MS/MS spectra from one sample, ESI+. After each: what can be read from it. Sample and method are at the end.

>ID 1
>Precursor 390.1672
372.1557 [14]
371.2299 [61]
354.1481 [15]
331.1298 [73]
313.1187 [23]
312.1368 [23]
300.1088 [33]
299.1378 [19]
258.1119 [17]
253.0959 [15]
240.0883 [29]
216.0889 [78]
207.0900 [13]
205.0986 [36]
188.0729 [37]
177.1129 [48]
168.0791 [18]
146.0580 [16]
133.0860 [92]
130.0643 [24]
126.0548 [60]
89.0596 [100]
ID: Ion formula probably C19H24N3O6+. Estimated probability 0.75. tR 2.7 min.
Peaks:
- 89.0596 = C4H9O2+
- 126.0548 = C6H8NO2+
- 133.0860 = C6H13O3+
- 168.0791 = C9H12O3+•
- 177.1129 = C8H17O4+
- 205.0986 = C11H13N2O2+ loss of C8H11NO4
- 207.0900 = C11H13NO3+•
- 253.0959 = C12H15NO5+•
- 299.1378 = C14H21NO6+•
- 313.1187 = C17H17N2O4+ loss of C2H7NO2
- 331.1298 = C17H19N2O5+ loss of C2H5NO
- 372.1557 = C19H22N3O5+ loss of H2O

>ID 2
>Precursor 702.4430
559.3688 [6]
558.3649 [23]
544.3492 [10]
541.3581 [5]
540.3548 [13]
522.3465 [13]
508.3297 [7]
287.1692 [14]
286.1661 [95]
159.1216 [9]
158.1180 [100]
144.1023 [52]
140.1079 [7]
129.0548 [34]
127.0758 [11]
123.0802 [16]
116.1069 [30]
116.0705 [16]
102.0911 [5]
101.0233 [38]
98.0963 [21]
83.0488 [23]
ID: Likely formula C36H63NO12 ([M+H]+, ion C36H64NO12+). Class: Organooxygen compounds. Estimated probability 0.81. tR 3.3 min.
Peaks:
- 83.0488 = C5H7O+
- 98.0963 = C6H12N+
- 101.0233 = C4H5O3+
- 102.0911 = C5H12NO+
- 116.0705 = C5H10NO2+
- 116.1069 = C6H14NO+
- 123.0802 = C8H11O+
- 127.0758 = C7H11O2+
- 129.0548 = C6H9O3+
- 140.1079 = C8H14NO+
- 144.1023 = C7H14NO2+
- 158.1180 = C8H16NO2+
- 286.1661 = C14H24NO5+
- 508.3297 = C28H46NO7+ loss of C8H18O5
- 540.3548 = C29H50NO8+ loss of C7H14O4
- 544.3492 = C28H50NO9+ loss of C8H14O3
- 558.3649 = C29H52NO9+ loss of C7H12O3

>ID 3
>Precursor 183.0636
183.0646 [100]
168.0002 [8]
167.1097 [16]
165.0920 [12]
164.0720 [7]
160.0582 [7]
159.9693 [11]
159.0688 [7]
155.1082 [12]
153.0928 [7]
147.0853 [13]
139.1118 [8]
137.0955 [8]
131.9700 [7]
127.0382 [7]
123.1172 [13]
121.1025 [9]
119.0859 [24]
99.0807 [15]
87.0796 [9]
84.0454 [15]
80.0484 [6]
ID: By mass alone: 99.0807 C6H11O+. tR 3.1 min.

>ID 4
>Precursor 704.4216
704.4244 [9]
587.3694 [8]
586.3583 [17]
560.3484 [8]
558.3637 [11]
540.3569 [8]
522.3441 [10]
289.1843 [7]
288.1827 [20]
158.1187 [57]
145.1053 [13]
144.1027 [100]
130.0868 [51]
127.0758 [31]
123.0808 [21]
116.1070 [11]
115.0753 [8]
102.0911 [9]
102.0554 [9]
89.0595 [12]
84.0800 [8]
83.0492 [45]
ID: Likely formula C35H61NO13 ([M+H]+, ion C35H62NO13+). Estimated probability 0.88. tR 3.1 min.
Peaks:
- 83.0492 = C5H7O+
- 84.0800 = C5H10N+
- 89.0595 = C4H9O2+
- 102.0554 = C4H8NO2+
- 102.0911 = C5H12NO+
- 115.0753 = C6H11O2+
- 116.1070 = C6H14NO+
- 123.0808 = C8H11O+
- 127.0758 = C7H11O2+
- 130.0868 = C6H12NO2+
- 144.1027 = C7H14NO2+
- 158.1187 = C8H16NO2+
- 522.3441 = C29H48NO7+ loss of C6H14O6
- 558.3637 = C29H52NO9+ loss of C6H10O4
- 586.3583 = C30H52NO10+ loss of C5H10O3
- 704.4244 = precursor

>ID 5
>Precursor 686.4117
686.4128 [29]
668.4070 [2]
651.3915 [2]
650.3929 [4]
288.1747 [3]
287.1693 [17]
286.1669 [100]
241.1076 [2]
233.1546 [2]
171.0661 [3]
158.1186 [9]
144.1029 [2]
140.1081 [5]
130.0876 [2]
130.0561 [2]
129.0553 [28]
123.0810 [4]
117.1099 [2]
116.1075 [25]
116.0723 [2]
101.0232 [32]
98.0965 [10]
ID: Tentative formulas, best first: C35H60NO12+ (score 0.19, explains 76%). By mass alone: 158.1186 C8H16NO2+, 129.0553 C6H9O3+, 116.1075 C6H14NO+, 101.0232 C4H5O3+, 98.0965 C6H12N+. tR 3.7 min.

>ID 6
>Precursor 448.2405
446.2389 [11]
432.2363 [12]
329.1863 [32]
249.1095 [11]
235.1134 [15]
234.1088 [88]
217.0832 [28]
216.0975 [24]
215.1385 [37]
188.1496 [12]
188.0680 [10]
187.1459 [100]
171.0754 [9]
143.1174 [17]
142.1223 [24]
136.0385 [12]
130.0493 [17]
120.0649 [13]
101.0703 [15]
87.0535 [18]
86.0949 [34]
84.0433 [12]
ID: Likely formula C18H33N5O8 ([M+H]+, ion C18H34N5O8+). Class: Polypeptides. Estimated probability 0.93. tR 2.5 min.
Peaks:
- 101.0703 = C4H9N2O+
- 120.0649 = C4H10NO3+
- 130.0493 = C5H8NO3+
- 136.0385 = C5H4N4O+•
- 142.1223 = C8H16NO+
- 143.1174 = C7H15N2O+
- 188.0680 = C6H10N3O4+
- 216.0975 = C8H14N3O4+
- 217.0832 = C8H13N2O5+
- 234.1088 = C8H16N3O5+
- 249.1095 = C9H17N2O6+ loss of C9H17N3O2
- 329.1863 = C17H23N5O2+•
Candidates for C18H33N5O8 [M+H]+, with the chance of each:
- 0.07 CCC(C)C(NC(=O)C(N)C(C)O)C(=O)NC(CC(N)=O)C(=O)NC(C(=O)O)C(C)O (in silico)
- 0.04 CC(C)CC(NC(=O)C(N)C(C)O)C(=O)NC(CC(N)=O)C(=O)NC(C(=O)O)C(C)O (in silico)
- 0.89 something else

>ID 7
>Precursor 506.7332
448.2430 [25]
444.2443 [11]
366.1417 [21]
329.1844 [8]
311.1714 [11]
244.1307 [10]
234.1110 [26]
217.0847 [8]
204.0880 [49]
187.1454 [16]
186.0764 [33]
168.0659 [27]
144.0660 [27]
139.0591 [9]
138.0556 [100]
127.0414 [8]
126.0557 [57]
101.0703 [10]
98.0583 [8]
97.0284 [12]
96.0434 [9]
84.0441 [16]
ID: By mass alone: 168.0659 C8H10NO3+, 144.0660 C6H10NO3+, 138.0556 C7H8NO2+, 126.0557 C6H8NO2+, 97.0284 C5H5O2+, 84.0441 C4H6NO+. tR 2.5 min.

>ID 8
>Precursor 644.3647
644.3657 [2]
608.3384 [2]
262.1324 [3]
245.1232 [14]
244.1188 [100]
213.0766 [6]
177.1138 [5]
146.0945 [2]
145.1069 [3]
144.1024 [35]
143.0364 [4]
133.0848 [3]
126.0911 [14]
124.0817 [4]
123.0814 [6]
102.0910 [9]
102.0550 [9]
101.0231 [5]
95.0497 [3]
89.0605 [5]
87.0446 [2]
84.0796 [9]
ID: By mass alone: 144.1024 C7H14NO2+, 123.0814 C8H11O+, 102.0550 C4H8NO2+, 101.0231 C4H5O3+. tR 3.4 min.

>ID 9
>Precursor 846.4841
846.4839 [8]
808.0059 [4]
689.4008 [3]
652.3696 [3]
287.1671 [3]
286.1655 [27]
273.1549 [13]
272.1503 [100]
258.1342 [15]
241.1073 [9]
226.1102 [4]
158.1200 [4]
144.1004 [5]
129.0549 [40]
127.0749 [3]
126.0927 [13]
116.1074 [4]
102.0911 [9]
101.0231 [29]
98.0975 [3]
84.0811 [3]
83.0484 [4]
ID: By mass alone: 129.0549 C6H9O3+, 101.0231 C4H5O3+. tR 3.5 min.

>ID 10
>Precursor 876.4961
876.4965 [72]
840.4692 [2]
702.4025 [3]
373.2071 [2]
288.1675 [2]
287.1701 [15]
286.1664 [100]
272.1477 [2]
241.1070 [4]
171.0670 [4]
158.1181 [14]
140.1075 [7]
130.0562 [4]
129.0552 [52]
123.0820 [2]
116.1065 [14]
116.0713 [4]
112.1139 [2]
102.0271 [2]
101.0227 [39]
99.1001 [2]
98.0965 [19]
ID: By mass alone: 158.1181 C8H16NO2+, 140.1075 C8H14NO+, 129.0552 C6H9O3+, 98.0965 C6H12N+. tR 3.7 min.

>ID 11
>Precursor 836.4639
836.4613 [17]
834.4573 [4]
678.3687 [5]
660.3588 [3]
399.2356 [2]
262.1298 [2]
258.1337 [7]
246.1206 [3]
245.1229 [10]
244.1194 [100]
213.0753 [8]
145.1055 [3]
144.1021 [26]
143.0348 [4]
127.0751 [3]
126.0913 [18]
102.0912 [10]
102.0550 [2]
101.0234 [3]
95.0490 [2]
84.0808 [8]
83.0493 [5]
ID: By mass alone: 144.1021 C7H14NO2+, 84.0808 C5H10N+. tR 3.0 min.

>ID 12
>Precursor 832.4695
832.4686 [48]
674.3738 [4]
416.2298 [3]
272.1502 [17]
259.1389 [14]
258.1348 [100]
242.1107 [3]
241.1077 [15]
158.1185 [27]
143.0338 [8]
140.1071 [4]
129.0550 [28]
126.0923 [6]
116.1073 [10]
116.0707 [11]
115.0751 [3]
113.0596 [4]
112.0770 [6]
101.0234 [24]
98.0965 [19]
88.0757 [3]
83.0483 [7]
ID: By mass alone: 158.1185 C8H16NO2+, 129.0550 C6H9O3+, 126.0923 C7H12NO+, 116.1073 C6H14NO+, 116.0707 C5H10NO2+, 101.0234 C4H5O3+, 98.0965 C6H12N+. tR 3.4 min.

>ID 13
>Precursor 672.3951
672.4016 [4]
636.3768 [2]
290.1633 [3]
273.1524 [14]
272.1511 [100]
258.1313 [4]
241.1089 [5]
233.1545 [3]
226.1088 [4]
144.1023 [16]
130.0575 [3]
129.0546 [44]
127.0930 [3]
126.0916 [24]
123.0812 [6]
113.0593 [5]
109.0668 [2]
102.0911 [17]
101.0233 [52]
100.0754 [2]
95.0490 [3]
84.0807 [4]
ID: By mass alone: 144.1023 C7H14NO2+, 126.0916 C7H12NO+, 123.0812 C8H11O+, 101.0233 C4H5O3+. tR 3.8 min.

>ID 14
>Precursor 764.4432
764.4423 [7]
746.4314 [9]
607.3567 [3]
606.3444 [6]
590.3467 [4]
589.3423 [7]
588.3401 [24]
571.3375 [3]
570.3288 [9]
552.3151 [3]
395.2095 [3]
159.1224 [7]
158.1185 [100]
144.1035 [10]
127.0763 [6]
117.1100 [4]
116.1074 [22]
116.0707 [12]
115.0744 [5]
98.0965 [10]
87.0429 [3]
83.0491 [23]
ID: By mass alone: 158.1185 C8H16NO2+, 127.0763 C7H11O2+, 116.1074 C6H14NO+, 116.0707 C5H10NO2+, 98.0965 C6H12N+, 83.0491 C5H7O+. tR 2.9 min.

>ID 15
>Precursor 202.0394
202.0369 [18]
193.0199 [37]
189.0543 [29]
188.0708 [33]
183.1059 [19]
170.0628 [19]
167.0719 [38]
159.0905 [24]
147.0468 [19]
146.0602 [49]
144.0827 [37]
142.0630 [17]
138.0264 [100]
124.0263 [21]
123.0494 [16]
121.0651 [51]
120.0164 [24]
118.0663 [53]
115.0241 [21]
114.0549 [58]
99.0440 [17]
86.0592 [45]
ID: By mass alone: 114.0549 C5H8NO2+. tR 2.5 min.

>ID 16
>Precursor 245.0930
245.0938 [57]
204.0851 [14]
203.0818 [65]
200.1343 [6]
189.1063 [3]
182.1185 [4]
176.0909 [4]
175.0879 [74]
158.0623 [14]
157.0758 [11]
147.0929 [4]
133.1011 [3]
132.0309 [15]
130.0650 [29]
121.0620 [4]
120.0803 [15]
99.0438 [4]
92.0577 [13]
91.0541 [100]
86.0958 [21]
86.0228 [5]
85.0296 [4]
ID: Likely formula C13H12N2O3 ([M+H]+, ion C13H13N2O3+). Estimated probability 0.73. tR 2.7 min.
Peaks:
- 85.0296 = C4H5O2+ loss of C9H8N2O
- 91.0541 = C7H7+ loss of C6H6N2O3
- 120.0803 = C8H10N+ loss of C5H3NO3
- 130.0650 = C9H8N+ loss of C4H5NO3
- 157.0758 = C10H9N2+ loss of C3H4O3
- 175.0879 = C10H11N2O+ loss of C3H2O2
- 203.0818 = C11H11N2O2+ loss of C2H2O
- 245.0938 = precursor
Candidates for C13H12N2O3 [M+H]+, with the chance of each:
- 0.48 1-acetyl-3-benzylidenepiperazine-2,5-dione, CC(=O)N1CC(=O)NC(=Cc2ccccc2)C1=O
- 0.52 something else

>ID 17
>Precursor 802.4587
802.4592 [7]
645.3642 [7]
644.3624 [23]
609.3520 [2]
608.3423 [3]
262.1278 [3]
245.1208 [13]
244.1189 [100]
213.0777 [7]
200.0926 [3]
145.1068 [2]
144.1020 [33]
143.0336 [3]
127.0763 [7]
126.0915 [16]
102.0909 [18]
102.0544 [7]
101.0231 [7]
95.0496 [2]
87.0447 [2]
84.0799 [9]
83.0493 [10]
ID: By mass alone: 144.1020 C7H14NO2+, 127.0763 C7H11O2+, 126.0915 C7H12NO+, 101.0231 C4H5O3+, 83.0493 C5H7O+. tR 3.4 min.

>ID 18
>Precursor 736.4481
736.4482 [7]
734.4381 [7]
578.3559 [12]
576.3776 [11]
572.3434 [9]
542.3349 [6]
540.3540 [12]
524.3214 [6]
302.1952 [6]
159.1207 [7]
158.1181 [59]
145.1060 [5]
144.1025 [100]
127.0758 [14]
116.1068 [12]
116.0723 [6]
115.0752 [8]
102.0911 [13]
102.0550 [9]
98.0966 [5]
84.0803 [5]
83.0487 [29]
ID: Tentative formulas, best first: C36H66NO14+ (score 0.45, explains 86%). By mass alone: 158.1181 C8H16NO2+, 144.1025 C7H14NO2+, 127.0758 C7H11O2+, 102.0550 C4H8NO2+. tR 3.0 min.

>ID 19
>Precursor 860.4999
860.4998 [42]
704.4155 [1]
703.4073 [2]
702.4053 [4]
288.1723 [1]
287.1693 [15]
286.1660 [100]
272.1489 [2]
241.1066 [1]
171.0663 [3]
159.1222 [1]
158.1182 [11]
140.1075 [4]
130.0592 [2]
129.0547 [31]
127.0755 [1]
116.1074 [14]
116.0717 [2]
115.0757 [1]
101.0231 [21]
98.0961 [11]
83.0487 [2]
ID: By mass alone: 158.1182 C8H16NO2+, 129.0547 C6H9O3+, 116.1074 C6H14NO+, 101.0231 C4H5O3+, 98.0961 C6H12N+. tR 3.8 min.

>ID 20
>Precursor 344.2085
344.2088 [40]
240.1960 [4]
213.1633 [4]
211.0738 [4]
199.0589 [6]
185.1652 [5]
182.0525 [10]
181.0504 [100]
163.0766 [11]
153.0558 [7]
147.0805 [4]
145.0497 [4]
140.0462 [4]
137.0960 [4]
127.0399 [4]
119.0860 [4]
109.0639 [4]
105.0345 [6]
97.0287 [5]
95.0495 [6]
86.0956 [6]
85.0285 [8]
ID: Ion formula probably C17H30NO6+. Estimated probability 0.56. tR 2.8 min.
Peaks:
- 85.0285 = C4H5O2+
- 95.0495 = C6H7O+
- 97.0287 = C5H5O2+
- 105.0345 = C7H5O+
- 119.0860 = C9H11+
- 137.0960 = C9H13O+
- 153.0558 = C8H9O3+ loss of C9H21NO3
- 163.0766 = C10H11O2+ loss of C7H19NO4
- 181.0504 = C9H9O4+ loss of C8H21NO2
- 240.1960 = C14H26NO2+ loss of C3H4O4
- 344.2088 = precursor

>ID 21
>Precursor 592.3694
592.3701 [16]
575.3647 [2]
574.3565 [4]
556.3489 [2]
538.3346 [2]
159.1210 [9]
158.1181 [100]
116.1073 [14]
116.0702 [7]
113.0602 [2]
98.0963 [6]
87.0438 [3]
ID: Tentative formulas, best first: C33H54NO6S+ (score 0.24, explains 91%). By mass alone: 158.1181 C8H16NO2+, 116.1073 C6H14NO+, 98.0963 C6H12N+. tR 2.8 min.

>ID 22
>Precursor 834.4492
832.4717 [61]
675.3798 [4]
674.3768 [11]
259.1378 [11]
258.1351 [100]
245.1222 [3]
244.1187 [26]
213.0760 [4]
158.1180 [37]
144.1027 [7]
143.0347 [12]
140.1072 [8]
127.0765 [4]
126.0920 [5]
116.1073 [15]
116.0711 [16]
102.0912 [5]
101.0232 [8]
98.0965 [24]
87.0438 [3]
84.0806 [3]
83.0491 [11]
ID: By mass alone: 158.1180 C8H16NO2+, 144.1027 C7H14NO2+, 140.1072 C8H14NO+, 126.0920 C7H12NO+, 116.1073 C6H14NO+, 116.0711 C5H10NO2+, 101.0232 C4H5O3+, 98.0965 C6H12N+, 83.0491 C5H7O+. tR 3.1 min.

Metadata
Source: Homo sapiens
Instrument: maXis
Study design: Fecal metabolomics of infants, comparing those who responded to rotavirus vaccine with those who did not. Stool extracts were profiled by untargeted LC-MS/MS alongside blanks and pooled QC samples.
Clinical group: rotavirus vaccine responder
Extract: 90% ethanol
Cesarean delivery: No
Material: stool
Treatment: antibiotic use: <1 week
Dataset: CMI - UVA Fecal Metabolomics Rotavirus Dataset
